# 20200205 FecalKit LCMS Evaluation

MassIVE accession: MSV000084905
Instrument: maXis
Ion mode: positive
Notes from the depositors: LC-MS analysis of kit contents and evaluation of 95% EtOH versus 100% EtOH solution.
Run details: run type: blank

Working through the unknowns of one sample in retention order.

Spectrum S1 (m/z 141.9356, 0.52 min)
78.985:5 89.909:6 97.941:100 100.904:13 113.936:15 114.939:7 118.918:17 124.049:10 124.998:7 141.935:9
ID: Reads as inorganic or metal-containing ion. Confidence 0.80.

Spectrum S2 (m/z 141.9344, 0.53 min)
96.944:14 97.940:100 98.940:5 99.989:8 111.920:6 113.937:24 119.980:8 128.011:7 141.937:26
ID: Reads as inorganic or metal-containing ion. A better scan would help confirm this. Confidence 0.78.

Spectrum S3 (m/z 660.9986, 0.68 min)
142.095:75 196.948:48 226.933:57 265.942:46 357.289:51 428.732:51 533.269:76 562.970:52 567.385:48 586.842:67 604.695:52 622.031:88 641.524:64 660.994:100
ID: Reads as inorganic or metal-containing ion. Confidence 0.65.
